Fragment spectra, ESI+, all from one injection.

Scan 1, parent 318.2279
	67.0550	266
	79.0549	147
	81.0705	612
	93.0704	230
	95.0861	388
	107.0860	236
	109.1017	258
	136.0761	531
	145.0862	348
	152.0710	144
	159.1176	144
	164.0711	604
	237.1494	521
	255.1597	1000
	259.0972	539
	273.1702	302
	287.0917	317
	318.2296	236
Neutral losses: C2H7N to 273.1702. Formula candidates: C16H32NO5+ (score 0.73, explains 80%). If C16H32NO5+: fragments: 273.1702 C14H25O5+, 255.1597 C14H23O4+, 237.1494 C14H21O3+, 164.0711 C9H10NO2+, 159.1176 C12H15+, 152.0710 C8H10NO2+, 145.0862 C7H13O3+, 136.0761 C8H10NO+, 109.1017 C8H13+, 107.0860 C8H11+, 95.0861 C7H11+, 93.0704 C7H9+, 81.0705 C6H9+, 79.0549 C6H7+, 67.0550 C5H7+. Elutes at 12.3 min.

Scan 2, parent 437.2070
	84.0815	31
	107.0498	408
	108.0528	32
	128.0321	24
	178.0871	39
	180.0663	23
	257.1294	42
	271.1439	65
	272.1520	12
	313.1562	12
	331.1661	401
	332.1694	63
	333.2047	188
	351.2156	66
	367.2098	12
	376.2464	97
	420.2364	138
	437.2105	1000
Fragments with one fitting formula: 107.0498 C7H7O+, 84.0815 C5H10N+. Elutes at 12.4 min.

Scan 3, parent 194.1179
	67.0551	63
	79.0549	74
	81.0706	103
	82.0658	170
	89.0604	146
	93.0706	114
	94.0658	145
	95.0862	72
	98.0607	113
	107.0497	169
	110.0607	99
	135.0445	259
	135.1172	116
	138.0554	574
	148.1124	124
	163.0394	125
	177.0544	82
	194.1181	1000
Likely formula C11H15NO2 ([M+H]+, ion C11H16NO2+). Elutes at 12.4 min.
Chance of each structure for C11H15NO2 [M+H]+: Butyl 4-aminobenzoate, CCCCOC(=O)c1ccc(N)cc1, p=12% | Isobutamben, CC(C)COC(=O)c1ccc(N)cc1, p=4% | Tert-butyl 3-aminobenzoate, CC(C)(C)OC(=O)c1cccc(N)c1, p=3% | tert-butyl 4-aminobenzoate, CC(C)(C)OC(=O)c1ccc(N)cc1, p=3% | other, p=78%
Assigned peaks: 194.1181 precursor | 148.1124 C10H14N+ (CH2O2 lost) | 138.0554 C7H8NO2+ (C4H8 lost) | 135.1172 C10H15+ (CHNO2 lost) | 135.0445 C8H7O2+ (C3H9N lost) | 110.0607 C6H8NO+ (C5H8O lost) | 107.0497 C7H7O+ (C4H9NO lost) | 98.0607 C5H8NO+ (C6H8O lost) | 95.0862 C7H11+ (C4H5NO2 lost) | 94.0658 C6H8N+ | 93.0706 C7H9+ | 82.0658 C5H8N+ | 81.0706 C6H9+ | 79.0549 C6H7+ | 67.0551 C5H7+

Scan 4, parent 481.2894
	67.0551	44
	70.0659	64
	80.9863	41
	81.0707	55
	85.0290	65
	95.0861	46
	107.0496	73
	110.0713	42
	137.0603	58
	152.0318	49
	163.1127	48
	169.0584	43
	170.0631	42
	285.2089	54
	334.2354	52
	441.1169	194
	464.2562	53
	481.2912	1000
Likely formula C23H42N2O7 ([M+Na]+, ion C23H42N2NaO7+). Class: Carboxylic acids and derivatives. This scan alone may not settle the call. Elutes at 12.4 min.
Assigned peaks: 481.2912 precursor | 169.0584 C5H10N2NaO3+ | 163.1127 C11H15O+ | 152.0318 C5H7NNaO3+ | 137.0603 C8H9O2+ | 107.0496 C7H7O+ | 95.0861 C7H11+ | 85.0290 C4H5O2+ | 81.0707 C6H9+ | 70.0659 C4H8N+ | 67.0551 C5H7+

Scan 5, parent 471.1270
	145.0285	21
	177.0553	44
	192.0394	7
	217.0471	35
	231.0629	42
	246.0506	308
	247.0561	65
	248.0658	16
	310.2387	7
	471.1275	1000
Likely formula C22H24O10 ([M+Na]+, ion C22H24NaO10+). Elutes at 12.4 min.
Assigned peaks: 471.1275 precursor | 246.0506 C11H11NaO5+• | 177.0553 C10H9O3+ | 145.0285 C9H5O2+

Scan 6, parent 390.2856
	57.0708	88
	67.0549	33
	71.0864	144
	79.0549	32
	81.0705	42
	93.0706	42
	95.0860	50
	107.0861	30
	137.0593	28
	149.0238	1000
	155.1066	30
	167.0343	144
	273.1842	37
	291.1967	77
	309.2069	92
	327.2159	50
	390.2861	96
Tentative composition C20H40NO6+. This ion alone may not settle the call. Elutes at 12.4 min.
Assigned peaks: 390.2861 precursor | 309.2069 C18H29O4+ (C2H11NO2 lost) | 291.1967 C18H27O3+ (C2H13NO3 lost) | 167.0343 C8H7O4+ | 149.0238 C8H5O3+ | 95.0860 C7H11+ | 93.0706 C7H9+ | 81.0705 C6H9+ | 71.0864 C5H11+ | 57.0708 C4H9+

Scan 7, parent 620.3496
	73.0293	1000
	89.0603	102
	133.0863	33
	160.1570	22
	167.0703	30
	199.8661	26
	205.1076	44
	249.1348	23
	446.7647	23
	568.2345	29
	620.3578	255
Likely formula C26H50O15 ([M+NH4]+, ion C26H54NO15+). Elutes at 12.4 min.
Chance of each structure for C26H50O15 [M+NH4]+: O=C(O)CCOCCOCCOCCOCCOCCOCCOCCOCCOCCOCCOCCC(=O)O, p=47% | other, p=53%
Assigned peaks: 620.3578 precursor | 205.1076 C9H17O5+ | 89.0603 C4H9O2+ | 73.0293 C3H5O2+

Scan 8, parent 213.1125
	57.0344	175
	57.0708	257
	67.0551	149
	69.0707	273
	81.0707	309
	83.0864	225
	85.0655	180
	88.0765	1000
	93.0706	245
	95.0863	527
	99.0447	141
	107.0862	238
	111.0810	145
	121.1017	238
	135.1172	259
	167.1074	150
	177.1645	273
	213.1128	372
Neutral losses: CH2O2 to 167.1074, C5H8O4 to 81.0707, C6H10O4 to 67.0551. Fragments with one fitting formula: 135.1172 C10H15+, 121.1017 C9H13+, 111.0810 C7H11O+, 107.0862 C8H11+, 99.0447 C5H7O2+, 95.0863 C7H11+, 93.0706 C7H9+, 88.0765 C4H10NO+, 85.0655 C5H9O+, 83.0864 C6H11+, 81.0707 C6H9+, 69.0707 C5H9+. Elutes at 12.4 min.

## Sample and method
Sample origin: Cyrtopodium glutiniferum
MS platform: Q Exactive Plus
Preparation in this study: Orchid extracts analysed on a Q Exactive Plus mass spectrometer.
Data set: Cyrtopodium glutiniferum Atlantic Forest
